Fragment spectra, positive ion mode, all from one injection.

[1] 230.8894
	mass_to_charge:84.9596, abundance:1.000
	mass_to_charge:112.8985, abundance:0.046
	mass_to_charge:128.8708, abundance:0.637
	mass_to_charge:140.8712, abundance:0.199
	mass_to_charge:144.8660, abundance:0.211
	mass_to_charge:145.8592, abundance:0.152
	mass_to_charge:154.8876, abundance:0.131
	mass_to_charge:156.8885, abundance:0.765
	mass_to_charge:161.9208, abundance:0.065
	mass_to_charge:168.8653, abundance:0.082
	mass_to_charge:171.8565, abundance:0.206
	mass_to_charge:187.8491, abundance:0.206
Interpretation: Reads as inorganic or metal-containing ion. (p = 0.80). RT 920 s.

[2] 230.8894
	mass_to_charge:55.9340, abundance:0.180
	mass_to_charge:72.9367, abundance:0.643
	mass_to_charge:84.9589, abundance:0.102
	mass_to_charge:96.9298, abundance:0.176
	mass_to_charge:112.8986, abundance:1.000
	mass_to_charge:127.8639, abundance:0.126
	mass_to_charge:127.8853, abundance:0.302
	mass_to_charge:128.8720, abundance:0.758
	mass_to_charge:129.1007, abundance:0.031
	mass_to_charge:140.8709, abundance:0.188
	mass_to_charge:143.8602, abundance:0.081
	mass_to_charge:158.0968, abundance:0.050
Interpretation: Reads as inorganic or metal-containing ion. (p = 0.65). RT 920 s.

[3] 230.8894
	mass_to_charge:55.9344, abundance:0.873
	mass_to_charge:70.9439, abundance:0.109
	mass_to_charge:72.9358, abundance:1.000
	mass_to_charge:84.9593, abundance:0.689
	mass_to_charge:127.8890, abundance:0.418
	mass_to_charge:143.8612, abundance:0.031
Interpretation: Reads as inorganic or metal-containing ion. (p = 0.80). RT 920 s.

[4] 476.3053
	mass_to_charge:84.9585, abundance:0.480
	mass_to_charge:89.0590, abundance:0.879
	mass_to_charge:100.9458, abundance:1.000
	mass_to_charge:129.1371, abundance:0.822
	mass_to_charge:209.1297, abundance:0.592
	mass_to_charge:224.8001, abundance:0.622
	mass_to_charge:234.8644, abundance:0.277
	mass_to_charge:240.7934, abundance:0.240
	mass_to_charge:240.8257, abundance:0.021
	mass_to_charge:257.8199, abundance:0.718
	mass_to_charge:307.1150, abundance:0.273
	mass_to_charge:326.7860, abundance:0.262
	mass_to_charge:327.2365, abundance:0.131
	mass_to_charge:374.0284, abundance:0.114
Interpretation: Best ion formula, uncertain: C20H46NO11+. This scan alone may not settle the call. Much of the strong signal is not assigned to this ion. RT 921 s.

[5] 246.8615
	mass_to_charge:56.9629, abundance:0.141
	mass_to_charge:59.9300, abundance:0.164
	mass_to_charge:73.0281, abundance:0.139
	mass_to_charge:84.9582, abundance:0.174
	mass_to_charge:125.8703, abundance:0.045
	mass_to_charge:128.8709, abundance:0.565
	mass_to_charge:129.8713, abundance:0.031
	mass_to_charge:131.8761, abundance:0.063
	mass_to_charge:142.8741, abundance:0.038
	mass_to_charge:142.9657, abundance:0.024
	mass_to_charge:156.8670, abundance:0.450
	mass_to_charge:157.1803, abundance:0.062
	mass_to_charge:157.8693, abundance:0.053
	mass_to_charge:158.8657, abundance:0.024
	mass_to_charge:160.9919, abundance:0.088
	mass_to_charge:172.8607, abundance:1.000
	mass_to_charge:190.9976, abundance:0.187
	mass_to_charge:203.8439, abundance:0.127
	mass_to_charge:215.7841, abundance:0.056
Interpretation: Reads as inorganic or metal-containing ion. (p = 0.80). RT 921 s.

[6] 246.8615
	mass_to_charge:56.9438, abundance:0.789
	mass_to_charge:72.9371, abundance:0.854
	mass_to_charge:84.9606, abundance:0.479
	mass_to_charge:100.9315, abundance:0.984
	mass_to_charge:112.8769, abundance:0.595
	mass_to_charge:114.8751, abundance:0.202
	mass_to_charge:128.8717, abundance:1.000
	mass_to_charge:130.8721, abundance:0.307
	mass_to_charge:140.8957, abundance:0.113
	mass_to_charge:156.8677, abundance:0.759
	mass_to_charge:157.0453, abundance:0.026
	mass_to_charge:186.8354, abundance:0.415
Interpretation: Reads as inorganic or metal-containing ion. (p = 0.80). RT 921 s.

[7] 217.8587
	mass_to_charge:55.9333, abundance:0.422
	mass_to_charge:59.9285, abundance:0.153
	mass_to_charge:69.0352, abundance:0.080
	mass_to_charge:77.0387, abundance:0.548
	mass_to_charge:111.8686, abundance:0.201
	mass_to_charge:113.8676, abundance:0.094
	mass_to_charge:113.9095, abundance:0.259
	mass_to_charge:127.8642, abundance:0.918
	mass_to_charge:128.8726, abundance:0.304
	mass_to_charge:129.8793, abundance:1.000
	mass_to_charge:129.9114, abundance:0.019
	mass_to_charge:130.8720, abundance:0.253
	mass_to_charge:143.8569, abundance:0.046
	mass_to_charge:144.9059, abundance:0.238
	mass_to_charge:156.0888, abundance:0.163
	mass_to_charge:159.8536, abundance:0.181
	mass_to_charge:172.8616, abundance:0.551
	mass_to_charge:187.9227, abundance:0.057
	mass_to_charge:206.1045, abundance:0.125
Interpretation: Reads as inorganic or metal-containing ion. (p = 0.65). RT 921 s.

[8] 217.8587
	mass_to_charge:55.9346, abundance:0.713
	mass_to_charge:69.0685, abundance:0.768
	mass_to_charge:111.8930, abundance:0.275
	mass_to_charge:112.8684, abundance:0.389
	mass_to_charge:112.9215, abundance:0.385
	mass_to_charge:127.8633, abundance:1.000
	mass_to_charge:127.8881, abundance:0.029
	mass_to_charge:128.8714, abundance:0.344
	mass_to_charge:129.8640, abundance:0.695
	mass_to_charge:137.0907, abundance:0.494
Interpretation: Reads as inorganic or metal-containing ion. (p = 0.65). RT 921 s.

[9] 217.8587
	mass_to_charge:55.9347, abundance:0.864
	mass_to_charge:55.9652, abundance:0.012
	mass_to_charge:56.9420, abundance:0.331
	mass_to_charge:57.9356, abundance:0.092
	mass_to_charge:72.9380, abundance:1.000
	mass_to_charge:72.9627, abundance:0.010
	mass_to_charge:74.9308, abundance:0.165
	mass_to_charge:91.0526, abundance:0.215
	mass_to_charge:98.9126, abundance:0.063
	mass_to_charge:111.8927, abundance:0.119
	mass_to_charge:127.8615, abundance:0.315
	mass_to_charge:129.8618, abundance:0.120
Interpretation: Reads as inorganic or metal-containing ion. (p = 0.80). RT 921 s.

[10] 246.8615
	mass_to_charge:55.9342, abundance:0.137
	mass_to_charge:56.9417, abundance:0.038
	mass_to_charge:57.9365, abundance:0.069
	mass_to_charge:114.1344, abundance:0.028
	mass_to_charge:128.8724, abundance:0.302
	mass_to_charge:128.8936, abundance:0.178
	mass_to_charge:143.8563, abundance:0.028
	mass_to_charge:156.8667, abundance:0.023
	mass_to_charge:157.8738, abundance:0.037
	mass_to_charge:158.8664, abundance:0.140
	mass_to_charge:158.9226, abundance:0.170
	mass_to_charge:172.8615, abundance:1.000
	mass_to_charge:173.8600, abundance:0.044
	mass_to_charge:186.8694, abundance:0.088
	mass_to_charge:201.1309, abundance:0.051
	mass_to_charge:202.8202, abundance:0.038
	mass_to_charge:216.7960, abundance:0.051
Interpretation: Reads as inorganic or metal-containing ion. (p = 0.80). RT 922 s.

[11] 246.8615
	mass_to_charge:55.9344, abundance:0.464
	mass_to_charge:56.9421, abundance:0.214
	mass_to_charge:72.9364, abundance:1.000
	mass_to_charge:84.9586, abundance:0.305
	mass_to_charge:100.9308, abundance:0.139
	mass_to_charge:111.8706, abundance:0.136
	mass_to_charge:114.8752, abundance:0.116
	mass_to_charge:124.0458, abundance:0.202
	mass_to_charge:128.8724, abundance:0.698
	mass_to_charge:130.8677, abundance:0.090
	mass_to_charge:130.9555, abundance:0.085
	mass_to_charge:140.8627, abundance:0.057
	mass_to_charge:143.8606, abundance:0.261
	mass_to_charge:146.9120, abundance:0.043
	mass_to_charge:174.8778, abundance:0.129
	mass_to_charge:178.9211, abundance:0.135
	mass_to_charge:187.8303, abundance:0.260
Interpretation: Reads as inorganic or metal-containing ion. (p = 0.65). RT 922 s.

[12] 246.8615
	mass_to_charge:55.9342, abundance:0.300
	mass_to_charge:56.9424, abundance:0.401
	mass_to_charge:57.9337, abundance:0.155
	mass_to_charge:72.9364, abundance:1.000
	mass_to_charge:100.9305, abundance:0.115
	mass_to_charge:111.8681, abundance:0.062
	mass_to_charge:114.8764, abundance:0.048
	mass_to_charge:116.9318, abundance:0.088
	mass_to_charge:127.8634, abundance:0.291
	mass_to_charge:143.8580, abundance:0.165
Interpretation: Reads as inorganic or metal-containing ion. (p = 0.80). RT 922 s.

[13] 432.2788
	mass_to_charge:89.0595, abundance:1.000, annotation:C4H9O2+
	mass_to_charge:119.0824, abundance:0.305
	mass_to_charge:129.8796, abundance:0.101
	mass_to_charge:133.0836, abundance:0.091
	mass_to_charge:213.7964, abundance:0.019
	mass_to_charge:255.7340, abundance:0.035
	mass_to_charge:276.8186, abundance:0.037
	mass_to_charge:279.8108, abundance:0.094
	mass_to_charge:287.7183, abundance:0.053
	mass_to_charge:300.7245, abundance:0.043
	mass_to_charge:301.7318, abundance:0.088
Interpretation: Best ion formula, uncertain: C18H42NO10+. This scan alone may not settle the call. (p = 0.72). RT 923 s.

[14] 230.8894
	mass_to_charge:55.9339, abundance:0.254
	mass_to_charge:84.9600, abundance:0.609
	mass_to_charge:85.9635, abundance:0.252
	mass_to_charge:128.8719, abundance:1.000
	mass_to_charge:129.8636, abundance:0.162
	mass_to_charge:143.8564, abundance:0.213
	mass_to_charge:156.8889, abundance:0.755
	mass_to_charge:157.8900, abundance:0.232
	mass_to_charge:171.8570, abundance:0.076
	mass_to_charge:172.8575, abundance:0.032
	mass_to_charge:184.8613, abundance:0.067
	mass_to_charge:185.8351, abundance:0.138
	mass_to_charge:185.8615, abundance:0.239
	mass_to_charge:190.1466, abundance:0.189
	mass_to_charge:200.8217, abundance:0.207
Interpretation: Reads as inorganic or metal-containing ion. (p = 0.65). RT 923 s.

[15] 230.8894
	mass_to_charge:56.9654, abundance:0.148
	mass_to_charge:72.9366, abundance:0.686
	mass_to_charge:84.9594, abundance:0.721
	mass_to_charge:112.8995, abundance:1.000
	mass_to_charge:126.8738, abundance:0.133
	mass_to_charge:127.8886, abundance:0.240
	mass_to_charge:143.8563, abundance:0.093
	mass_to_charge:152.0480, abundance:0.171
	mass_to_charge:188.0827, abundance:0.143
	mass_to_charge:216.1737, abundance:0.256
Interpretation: Reads as inorganic or metal-containing ion. (p = 0.80). RT 923 s.

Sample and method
Instrument: 6545 Q-TOF LC/MS
Study design: Tunicates (mainly Didemnum and Lissoclinum) were collected in 2018 and extracted for LC-MS/MS natural product profiling. The runs are specimen extracts, fractions and blanks.
Run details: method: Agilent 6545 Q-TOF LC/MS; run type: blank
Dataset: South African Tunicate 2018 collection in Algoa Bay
